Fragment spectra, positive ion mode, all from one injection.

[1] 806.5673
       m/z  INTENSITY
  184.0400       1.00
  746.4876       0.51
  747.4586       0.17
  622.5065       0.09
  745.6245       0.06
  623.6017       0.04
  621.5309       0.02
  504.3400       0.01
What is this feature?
Tentative composition C46H81NO8P+. This scan alone may not settle the call. Elutes at 1071 s.

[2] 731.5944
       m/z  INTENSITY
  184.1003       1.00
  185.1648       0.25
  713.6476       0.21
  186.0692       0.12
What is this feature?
Likely the lipid SM 36:2;O2 (C41H81N2O6P, [M+H]+). What was isolated is the M+2 isotope of that ion. Estimated probability 0.71. Elutes at 1108 s.

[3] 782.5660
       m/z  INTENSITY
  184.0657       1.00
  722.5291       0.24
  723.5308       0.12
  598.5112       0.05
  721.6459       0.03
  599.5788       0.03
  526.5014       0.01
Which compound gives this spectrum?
Tentative composition C44H81NO8P+. Elutes at 1126 s.

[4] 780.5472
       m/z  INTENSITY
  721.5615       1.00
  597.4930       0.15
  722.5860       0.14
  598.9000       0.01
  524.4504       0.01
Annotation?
Composition C42H80NNaO8P+; not identified further. This scan alone may not settle the call. Elutes at 1130 s.

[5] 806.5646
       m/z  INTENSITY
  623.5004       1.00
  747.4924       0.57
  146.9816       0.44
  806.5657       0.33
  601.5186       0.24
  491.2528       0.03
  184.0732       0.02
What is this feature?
Likely the lipid PC 36:3 (C44H82NO8P, [M+Na]+). Estimated probability 0.83. Elutes at 1165 s.
Peaks:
  146.9816: C2H5NaO4P+
  601.5186: C39H69O4+
  747.4924: C41H73NaO8P+ (loss of C3H9N)
  806.5657: C44H82NNaO8P+ precursor

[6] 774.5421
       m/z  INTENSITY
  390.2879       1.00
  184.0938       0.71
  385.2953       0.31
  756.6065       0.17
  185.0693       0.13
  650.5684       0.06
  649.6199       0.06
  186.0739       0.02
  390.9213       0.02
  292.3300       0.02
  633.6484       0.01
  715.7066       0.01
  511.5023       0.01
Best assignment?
Tentative composition C45H77NO7P+. This scan alone may not settle the call. Elutes at 1185 s.

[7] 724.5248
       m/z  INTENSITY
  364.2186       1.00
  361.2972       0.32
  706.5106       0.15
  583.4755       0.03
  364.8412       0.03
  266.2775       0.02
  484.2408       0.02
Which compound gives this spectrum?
Tentative composition C41H75NO7P+. Estimated probability 0.61. Elutes at 1202 s.
Peaks:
  361.2972: C23H39NO2+•

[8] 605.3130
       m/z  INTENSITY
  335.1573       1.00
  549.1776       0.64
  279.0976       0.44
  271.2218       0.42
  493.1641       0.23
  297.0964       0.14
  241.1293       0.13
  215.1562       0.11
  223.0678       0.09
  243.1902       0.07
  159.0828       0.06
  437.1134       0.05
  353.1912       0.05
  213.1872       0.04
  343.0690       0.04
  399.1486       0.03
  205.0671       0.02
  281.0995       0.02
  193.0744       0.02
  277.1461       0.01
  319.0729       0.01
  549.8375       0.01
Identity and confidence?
Composition C33H51O6P2+; not identified further. This scan alone may not settle the call. Elutes at 1208 s.

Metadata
Organism or sample type: Homo sapiens
Instrument: LTQ Velos ETD
Run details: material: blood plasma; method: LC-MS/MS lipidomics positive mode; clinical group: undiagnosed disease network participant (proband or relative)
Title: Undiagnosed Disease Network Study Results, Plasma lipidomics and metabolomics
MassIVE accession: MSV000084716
